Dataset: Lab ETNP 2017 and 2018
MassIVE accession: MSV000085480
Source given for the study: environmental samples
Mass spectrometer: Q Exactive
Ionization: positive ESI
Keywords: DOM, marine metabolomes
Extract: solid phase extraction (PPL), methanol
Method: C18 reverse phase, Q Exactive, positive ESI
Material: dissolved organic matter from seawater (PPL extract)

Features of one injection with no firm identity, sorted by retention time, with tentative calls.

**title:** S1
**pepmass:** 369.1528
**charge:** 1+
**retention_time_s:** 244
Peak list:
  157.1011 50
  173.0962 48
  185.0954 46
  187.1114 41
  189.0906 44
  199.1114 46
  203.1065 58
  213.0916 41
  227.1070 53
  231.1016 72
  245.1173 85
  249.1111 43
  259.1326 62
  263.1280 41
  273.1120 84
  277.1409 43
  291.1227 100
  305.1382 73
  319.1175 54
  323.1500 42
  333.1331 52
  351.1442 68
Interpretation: Precursor loses C6H12O6 to 189.0906. Peaks explained: 291.1227 C16H19O5+, 273.1120 C16H17O4+, 245.1173 C15H17O3+. Ion C18H25O8+, likely [M+H]+ of C18H24O8; structure open.

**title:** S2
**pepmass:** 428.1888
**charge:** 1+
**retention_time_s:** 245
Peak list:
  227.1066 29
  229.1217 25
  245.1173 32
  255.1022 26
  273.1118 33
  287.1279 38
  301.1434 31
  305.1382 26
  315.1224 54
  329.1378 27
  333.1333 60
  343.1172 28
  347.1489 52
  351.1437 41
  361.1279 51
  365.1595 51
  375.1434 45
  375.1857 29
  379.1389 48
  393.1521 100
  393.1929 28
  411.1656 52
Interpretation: Precursor loses H2O + NH3 to 393.1521. Formula: undetermined. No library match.

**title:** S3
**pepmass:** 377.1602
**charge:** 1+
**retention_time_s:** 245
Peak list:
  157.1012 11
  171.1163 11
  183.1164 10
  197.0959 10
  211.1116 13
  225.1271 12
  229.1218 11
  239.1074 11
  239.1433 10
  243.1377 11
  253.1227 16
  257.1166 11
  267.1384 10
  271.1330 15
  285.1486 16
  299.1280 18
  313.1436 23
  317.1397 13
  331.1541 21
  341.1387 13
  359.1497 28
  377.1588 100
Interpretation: Precursor loses H2O to 359.1497, 2 H2O to 341.1387, CH2O2 to 331.1541, CH2O2 + H2O to 313.1436. Ion C20H25O7+, likely [M+H]+ of C20H24O7; structure open.
Ranked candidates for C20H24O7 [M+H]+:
Ailanthone, C=C1C(O)C2(O)OCC34C(CC5C(C)=CC(=O)C(O)C5(C)C23)OC(=O)CC14 0.07
CC1C(=O)OC2CC34C5CC(C(C)(C)C)C36CC(=O)OC6OC4(C(=O)O5)C21 0.05
Shinjudilactone, CC1=CC(=O)C(O)C2(C)C1CC1OC(=O)CC3C(C)C4(O)C(=O)OCC13C42 0.05
something else 0.83

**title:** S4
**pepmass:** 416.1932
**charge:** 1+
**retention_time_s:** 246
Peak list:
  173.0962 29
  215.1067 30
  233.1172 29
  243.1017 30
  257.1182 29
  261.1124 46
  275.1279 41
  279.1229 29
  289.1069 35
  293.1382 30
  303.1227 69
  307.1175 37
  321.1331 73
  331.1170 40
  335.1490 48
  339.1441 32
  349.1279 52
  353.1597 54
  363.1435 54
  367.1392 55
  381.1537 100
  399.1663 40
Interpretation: Reads as calcium adduct ion (CaC15H36O10+).

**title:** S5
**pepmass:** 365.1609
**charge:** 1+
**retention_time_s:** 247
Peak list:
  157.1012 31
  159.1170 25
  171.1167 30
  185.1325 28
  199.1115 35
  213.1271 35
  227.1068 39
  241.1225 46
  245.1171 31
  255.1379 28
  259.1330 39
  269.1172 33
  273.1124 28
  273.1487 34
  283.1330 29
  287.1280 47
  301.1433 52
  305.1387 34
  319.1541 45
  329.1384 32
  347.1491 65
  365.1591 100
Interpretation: Precursor loses C2H4O2 to 305.1387. Assigned ions: 347.1491 C19H23O6+, 301.1433 C18H21O4+, 287.1280 C17H19O4+, 241.1225 C16H17O2+. Ion C19H25O7+, likely [M+H]+ of C19H24O7; structure open.

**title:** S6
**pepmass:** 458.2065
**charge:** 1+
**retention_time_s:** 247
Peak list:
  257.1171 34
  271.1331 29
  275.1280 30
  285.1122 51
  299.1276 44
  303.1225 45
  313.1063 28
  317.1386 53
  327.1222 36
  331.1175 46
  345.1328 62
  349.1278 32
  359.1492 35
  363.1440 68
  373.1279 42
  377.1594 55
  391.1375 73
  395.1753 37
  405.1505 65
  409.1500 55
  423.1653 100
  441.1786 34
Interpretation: Reads as metal adduct ion.

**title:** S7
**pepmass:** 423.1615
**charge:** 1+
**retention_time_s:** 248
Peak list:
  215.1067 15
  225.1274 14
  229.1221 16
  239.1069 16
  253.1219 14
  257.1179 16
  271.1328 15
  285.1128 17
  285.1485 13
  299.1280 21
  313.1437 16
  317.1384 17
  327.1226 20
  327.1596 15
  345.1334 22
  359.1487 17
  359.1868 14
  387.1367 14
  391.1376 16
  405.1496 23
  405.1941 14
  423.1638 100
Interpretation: Reads as calcium adduct ion (CaC16H33NO7S+). A better scan would help confirm this.

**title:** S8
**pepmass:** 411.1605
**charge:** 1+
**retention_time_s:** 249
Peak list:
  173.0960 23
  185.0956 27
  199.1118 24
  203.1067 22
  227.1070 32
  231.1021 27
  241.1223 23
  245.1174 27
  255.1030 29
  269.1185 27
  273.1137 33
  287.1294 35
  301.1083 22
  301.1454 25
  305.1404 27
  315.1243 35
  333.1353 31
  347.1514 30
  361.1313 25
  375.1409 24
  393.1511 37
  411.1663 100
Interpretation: Reads as calcium adduct ion (CaC15H33NO7S+).

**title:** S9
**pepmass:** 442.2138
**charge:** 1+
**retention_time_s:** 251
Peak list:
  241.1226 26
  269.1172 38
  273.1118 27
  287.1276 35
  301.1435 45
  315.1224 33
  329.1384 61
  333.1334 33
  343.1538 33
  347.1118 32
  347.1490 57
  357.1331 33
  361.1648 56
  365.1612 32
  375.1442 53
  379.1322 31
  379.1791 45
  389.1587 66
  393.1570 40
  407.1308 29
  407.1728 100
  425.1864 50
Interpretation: Precursor loses NH3 to 425.1864. Formula: undetermined. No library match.

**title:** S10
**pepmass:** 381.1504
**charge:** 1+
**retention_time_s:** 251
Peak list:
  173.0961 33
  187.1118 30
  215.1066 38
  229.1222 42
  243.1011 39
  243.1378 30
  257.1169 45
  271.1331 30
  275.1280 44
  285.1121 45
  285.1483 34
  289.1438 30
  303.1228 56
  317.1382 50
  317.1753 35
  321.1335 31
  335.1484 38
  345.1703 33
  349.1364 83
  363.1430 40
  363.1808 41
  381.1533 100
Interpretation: Reads as calcium adduct ion (CaC14H31NO6S+).

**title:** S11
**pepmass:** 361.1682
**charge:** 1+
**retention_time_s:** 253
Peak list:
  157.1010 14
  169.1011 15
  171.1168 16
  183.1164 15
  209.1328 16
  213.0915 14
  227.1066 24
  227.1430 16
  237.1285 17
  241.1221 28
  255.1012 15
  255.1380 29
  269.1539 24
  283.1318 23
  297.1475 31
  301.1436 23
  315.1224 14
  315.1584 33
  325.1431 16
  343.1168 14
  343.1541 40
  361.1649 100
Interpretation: Small ions: 171.1168 C13H15+, 169.1011 C13H13+, 157.1010 C12H13+. Formula: undetermined. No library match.

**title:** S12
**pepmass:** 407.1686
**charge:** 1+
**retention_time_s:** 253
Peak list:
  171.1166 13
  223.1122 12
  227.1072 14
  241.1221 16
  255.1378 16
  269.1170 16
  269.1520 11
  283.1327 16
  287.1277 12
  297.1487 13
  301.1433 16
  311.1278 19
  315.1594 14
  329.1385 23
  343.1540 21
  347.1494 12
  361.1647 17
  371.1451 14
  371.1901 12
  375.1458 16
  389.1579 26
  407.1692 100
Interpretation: Precursor loses H2O to 389.1579. Assigned ions: 343.1540 C20H23O5+, 329.1385 C19H21O5+. Ion C21H27O8+, likely [M+H]+ of C21H26O8; structure open.

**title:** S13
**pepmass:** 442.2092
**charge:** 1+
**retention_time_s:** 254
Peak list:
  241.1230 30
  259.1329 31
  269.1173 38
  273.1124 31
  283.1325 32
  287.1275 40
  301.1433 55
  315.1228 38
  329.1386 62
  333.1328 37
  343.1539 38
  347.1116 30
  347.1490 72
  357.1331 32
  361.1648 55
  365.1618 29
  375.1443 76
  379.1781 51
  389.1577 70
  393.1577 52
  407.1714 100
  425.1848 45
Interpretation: Precursor loses H2O + NH3 to 407.1714. Peaks explained: 375.1443 C20H23O7+, 347.1490 C19H23O6+. Ion C21H32NO9+, likely [M+NH4]+ of C21H28O9; structure open.

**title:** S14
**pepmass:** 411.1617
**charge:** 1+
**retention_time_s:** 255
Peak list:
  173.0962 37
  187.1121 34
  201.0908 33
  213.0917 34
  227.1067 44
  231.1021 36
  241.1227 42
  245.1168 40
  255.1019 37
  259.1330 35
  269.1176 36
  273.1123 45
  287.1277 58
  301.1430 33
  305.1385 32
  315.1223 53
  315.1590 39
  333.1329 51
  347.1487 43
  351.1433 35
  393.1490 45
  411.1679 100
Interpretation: Reads as calcium adduct ion (CaC15H33NO7S+).

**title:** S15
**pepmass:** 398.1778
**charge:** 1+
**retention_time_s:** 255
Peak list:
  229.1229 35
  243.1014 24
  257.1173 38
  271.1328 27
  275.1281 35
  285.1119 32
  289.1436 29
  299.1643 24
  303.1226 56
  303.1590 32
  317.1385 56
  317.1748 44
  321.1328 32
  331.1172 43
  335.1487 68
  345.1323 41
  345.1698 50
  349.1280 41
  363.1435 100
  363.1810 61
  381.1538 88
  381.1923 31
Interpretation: Formula: undetermined. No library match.
